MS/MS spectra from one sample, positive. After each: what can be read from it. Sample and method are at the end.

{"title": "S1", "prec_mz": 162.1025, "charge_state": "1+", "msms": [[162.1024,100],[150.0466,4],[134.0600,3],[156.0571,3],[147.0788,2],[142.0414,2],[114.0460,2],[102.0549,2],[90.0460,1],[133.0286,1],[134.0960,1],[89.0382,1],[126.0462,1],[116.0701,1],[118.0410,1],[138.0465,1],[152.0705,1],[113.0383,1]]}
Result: Small ions: 134.0960 C9H12N+, 89.0382 C7H5+. No confident formula. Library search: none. It comes off at 1.4 min.

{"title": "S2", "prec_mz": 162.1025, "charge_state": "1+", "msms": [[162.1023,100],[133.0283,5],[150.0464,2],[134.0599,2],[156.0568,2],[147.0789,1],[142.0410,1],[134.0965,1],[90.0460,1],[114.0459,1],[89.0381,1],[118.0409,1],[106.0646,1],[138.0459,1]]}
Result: Small ions: 134.0965 C9H12N+, 106.0646 C7H8N+, 89.0381 C7H5+. No confident formula. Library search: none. It comes off at 2.5 min.

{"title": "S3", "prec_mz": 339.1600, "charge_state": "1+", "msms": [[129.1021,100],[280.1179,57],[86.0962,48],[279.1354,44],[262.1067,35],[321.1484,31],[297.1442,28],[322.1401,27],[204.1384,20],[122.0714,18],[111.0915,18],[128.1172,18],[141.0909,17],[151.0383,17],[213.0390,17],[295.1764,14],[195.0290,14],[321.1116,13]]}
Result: Losses from the precursor: H2O to 321.1484. Small ions: 141.0909 C8H13O2+, 129.1021 C6H13N2O+, 122.0714 C6H8N3+, 111.0915 C6H11N2+, 86.0962 C5H12N+. Often a marker: 86.0962 (leucine or isoleucine immonium); isomers are possible. No confident formula. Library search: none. It comes off at 3.0 min.

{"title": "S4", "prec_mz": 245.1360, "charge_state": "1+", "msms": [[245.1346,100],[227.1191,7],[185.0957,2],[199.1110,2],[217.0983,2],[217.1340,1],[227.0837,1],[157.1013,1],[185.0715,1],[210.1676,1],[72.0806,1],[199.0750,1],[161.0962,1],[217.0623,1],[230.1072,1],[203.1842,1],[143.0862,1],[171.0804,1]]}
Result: Small ions: 157.1013 C12H13+, 72.0806 C4H10N+. No confident formula. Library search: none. It comes off at 4.2 min.

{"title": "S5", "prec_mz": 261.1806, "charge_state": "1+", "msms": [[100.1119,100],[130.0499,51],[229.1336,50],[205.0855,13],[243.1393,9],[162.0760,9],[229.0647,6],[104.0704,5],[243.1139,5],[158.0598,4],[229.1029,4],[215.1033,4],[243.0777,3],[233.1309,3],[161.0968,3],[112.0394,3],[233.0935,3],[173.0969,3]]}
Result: Main product ions: 162.0760 C6H12NO4+, 130.0499 C5H8NO3+, 100.1119 C6H14N+. C12H25N2O4+; most likely C12H24N2O4 as [M+H]+. No structure assigned. Likely class: Carboxylic acids and derivatives. It comes off at 4.7 min.

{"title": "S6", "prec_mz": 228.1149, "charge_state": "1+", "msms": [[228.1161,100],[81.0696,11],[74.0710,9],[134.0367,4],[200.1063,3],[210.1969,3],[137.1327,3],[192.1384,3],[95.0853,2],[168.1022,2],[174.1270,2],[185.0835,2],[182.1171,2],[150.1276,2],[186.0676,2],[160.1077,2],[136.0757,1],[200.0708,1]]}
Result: Losses from the precursor: HCl to 192.1384, C3H6 to 186.0676. Small ions: 150.1276 C10H16N+, 137.1327 C10H17+, 95.0853 C7H11+, 81.0696 C6H9+, 74.0710 C2H8N3+. No confident formula. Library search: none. It comes off at 4.8 min.

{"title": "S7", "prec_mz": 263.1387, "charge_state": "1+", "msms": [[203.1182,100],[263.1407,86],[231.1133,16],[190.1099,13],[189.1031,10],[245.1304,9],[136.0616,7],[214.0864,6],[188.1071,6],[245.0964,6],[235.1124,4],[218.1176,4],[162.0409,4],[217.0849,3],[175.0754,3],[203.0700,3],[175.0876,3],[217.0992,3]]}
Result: Losses from the precursor: CH4O to 231.1133, C2H4O2 to 203.1182. Formula candidates: C14H19N2O3+ 0.87. Assuming C14H19N2O3+: fragments: 231.1133 C13H15N2O2+, 203.1182 C12H15N2O+, 189.1031 C11H13N2O+. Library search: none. It comes off at 4.8 min.

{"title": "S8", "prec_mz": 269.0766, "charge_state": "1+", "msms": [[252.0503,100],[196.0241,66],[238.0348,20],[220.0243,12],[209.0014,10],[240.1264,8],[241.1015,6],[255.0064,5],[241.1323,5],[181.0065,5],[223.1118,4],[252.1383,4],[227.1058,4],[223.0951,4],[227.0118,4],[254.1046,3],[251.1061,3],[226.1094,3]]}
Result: Losses from the precursor: NH3 to 252.0503, CH5N to 238.0348. Formula candidates: C11H13N2O6+ 0.97. If right, neutral C11H12N2O6, [M+H]+. Assuming C11H13N2O6+: main product ions: 252.0503 C11H10NO6+, 238.0348 C10H8NO6+, 220.0243 C10H6NO5+, 196.0241 C8H6NO5+. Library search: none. It comes off at 4.9 min.

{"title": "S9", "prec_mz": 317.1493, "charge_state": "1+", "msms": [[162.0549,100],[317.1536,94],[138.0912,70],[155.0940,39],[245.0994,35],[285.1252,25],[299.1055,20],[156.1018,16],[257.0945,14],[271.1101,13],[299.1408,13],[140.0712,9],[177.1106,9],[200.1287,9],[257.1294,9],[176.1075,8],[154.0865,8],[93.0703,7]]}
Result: Formula candidates: C17H21N2O4+ 0.89. If right, neutral C17H20N2O4, [M+H]+. Assuming C17H21N2O4+: assigned ions: 162.0549 C9H8NO2+, 156.1018 C8H14NO2+, 138.0912 C8H12NO+. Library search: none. It comes off at 5.0 min.

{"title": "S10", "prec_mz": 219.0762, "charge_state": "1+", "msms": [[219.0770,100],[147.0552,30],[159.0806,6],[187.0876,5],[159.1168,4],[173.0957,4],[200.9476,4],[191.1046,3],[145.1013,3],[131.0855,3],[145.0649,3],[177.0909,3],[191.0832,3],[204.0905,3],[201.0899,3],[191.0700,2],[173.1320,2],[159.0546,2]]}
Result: C11H11N2O3+; most likely C11H10N2O3 as [M+H]+. No structure assigned. It comes off at 5.8 min.

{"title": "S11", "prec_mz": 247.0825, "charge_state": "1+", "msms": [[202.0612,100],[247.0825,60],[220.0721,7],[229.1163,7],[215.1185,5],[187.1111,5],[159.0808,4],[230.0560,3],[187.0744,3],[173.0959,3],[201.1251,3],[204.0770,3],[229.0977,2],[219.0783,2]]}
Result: Losses from the precursor: CH3NO to 202.0612. Formula candidates: C11H11N4O3+ 0.95. If right, neutral C11H10N4O3, [M+H]+. Assuming C11H11N4O3+: assigned ions: 220.0721 C10H10N3O3+, 202.0612 C10H8N3O2+. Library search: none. It comes off at 6.0 min.

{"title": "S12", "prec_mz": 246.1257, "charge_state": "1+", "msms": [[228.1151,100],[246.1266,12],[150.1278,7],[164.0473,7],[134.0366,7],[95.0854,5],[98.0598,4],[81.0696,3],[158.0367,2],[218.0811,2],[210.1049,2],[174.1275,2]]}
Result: Losses from the precursor: H2O to 228.1151. Best ion formula, uncertain: C12H21ClNO2+. It comes off at 6.3 min.
Candidates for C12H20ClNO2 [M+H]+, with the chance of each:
- CC(Cl)C(=O)N1CCC(O)C(CC2CC2)C1, p=0.13
- O=C1CC(CCl)CN1CC1CCCCC1O, p=0.07
- O=C1CC(CCl)CN1CC1(O)CCCCC1, p=0.04
- O=C1CC(CCl)CN1CC1CCCC(O)C1, p=0.04
- something else, p=0.72

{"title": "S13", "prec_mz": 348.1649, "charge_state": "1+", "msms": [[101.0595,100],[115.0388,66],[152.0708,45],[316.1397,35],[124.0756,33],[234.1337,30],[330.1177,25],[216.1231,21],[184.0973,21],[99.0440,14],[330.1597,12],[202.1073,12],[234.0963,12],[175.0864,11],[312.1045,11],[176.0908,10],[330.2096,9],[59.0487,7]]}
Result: Losses from the precursor: CH4O to 316.1397, C5H8O4 to 216.1231, C6H10O4 to 202.1073. Fragments: 115.0388 C5H7O3+, 101.0595 C5H9O2+. C15H26NO8+; most likely C15H25NO8 as [M+H]+. No structure assigned. It comes off at 7.1 min.

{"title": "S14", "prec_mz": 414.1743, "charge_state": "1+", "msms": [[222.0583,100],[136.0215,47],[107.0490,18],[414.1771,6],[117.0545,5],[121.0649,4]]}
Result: Small ions: 107.0490 C7H7O+. Formula candidates: C23H28NO4S+ 0.15. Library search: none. It comes off at 7.5 min.

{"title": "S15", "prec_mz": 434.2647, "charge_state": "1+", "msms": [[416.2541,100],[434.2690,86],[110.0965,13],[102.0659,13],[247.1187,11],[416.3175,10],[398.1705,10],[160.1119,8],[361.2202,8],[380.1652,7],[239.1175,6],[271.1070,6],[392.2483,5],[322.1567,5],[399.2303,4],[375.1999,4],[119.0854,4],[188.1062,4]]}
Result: Losses from the precursor: H2O to 416.2541. Formula candidates: C23H36N3O5+ 0.78. If right, neutral C23H35N3O5, [M+H]+. Assuming C23H36N3O5+: fragment formulas: 416.2541 C23H34N3O4+, 110.0965 C7H12N+, 102.0659 C3H8N3O+. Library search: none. It comes off at 9.3 min.

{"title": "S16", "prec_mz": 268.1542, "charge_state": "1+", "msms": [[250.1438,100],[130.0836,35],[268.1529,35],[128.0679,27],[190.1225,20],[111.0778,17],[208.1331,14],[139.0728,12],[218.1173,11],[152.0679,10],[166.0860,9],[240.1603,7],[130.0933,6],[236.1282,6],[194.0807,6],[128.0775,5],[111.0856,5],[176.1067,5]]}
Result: Losses from the precursor: H2O to 250.1438, C2H4O2 to 208.1331. Best ion formula, uncertain: C14H22NO4+. A better scan would help confirm this. It comes off at 9.4 min.

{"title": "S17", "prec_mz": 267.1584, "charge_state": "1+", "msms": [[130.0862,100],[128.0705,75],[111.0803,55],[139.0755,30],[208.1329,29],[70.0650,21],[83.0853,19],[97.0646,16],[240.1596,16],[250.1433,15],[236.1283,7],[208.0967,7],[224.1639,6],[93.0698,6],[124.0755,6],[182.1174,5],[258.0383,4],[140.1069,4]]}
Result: Small ions: 139.0755 C8H11O2+, 130.0862 C6H12NO2+, 111.0803 C7H11O+, 83.0853 C6H11+, 70.0650 C4H8N+. Often a marker: 70.0650 (proline immonium); isomers are possible. No confident formula. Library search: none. It comes off at 9.4 min.

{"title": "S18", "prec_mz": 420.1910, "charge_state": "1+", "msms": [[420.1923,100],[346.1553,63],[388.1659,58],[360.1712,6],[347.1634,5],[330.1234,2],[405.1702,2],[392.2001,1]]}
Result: Assigned ions: 388.1659 C23H22N3O3+, 360.1712 C22H22N3O2+, 346.1553 C21H20N3O2+. C24H26N3O4+; most likely C24H25N3O4 as [M+H]+. No structure assigned. It comes off at 9.8 min.

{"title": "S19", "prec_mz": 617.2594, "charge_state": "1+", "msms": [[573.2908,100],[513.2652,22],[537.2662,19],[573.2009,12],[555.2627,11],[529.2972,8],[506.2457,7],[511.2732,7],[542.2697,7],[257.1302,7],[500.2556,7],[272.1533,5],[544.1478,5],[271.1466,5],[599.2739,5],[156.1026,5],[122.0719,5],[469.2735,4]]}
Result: Composition C33H37N4O8+; not identified further. A better scan would help confirm this. Much of the strong signal is not assigned to this ion. It comes off at 11.8 min.

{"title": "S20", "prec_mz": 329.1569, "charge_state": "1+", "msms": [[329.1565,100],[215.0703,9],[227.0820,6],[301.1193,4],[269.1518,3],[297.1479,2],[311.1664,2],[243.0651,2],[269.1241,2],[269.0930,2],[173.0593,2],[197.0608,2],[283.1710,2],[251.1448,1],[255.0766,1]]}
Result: Best ion formula, uncertain: C14H26NaO7+. The call may need more than this one scan. It comes off at 11.9 min.

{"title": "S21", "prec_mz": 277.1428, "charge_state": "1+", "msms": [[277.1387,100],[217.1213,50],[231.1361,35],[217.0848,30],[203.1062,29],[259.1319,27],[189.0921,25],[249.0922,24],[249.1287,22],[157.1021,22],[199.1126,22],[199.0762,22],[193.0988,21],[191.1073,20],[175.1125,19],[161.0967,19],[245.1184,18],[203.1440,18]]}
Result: Losses from the precursor: H2O to 259.1319, CH2O2 to 231.1361, C2H4O2 to 217.1213. Fragments: 259.1319 C16H19O3+, 217.1213 C14H17O2+, 203.1062 C13H15O2+, 199.0762 C13H11O2+. Composition C16H21O4+; not identified further. It comes off at 12.3 min.

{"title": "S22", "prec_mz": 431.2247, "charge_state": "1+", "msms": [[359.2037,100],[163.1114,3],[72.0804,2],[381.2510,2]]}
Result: No confident formula. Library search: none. It comes off at 12.7 min.

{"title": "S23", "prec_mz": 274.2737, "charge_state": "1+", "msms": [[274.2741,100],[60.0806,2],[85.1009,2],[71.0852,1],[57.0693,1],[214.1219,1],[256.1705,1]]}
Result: Peaks explained: 85.1009 C6H13+, 71.0852 C5H11+, 60.0806 C3H10N+, 57.0693 C4H9+. [M]+ of C16H36NO2; a weak lead is (3-decoxy-2-hydroxypropyl)-trimethylazanium, CCCCCCCCCCOCC(O)C[N+](C)(C)C or something close to it. It comes off at 12.8 min.
Candidates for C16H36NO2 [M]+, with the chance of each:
- (3-decoxy-2-hydroxypropyl)-trimethylazanium, CCCCCCCCCCOCC(O)C[N+](C)(C)C, p=0.51
- something else, p=0.49

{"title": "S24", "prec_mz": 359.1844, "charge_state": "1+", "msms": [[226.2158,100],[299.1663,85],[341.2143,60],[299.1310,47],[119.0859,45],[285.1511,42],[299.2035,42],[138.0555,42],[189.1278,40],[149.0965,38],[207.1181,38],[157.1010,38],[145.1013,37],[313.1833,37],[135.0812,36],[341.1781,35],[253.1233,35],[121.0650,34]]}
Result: Assigned ions: 189.1278 C13H17O+, 157.1010 C12H13+, 149.0965 C10H13O+, 145.1013 C11H13+, 135.0812 C9H11O+, 119.0859 C9H11+. Best ion formula, uncertain: C21H27O5+. It comes off at 13.3 min.

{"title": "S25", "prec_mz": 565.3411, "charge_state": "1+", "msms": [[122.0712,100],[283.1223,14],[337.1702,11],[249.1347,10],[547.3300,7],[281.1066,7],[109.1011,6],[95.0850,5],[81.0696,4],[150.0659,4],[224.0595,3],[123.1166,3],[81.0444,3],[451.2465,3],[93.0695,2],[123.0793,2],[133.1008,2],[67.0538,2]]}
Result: Small ions: 122.0712 C6H8N3+, 109.1011 C8H13+, 95.0850 C7H11+. No confident formula. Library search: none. It comes off at 13.4 min.

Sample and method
Source given for the study: environmental samples
MS platform: Q Exactive
Preparation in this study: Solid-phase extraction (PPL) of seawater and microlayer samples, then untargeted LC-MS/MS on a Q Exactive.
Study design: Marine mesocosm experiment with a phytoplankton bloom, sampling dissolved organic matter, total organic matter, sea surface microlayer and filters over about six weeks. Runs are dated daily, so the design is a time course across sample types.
Extract: solid-phase extraction (PPL)
Setting: seaspray mesocosm
Material: total organic matter
Study: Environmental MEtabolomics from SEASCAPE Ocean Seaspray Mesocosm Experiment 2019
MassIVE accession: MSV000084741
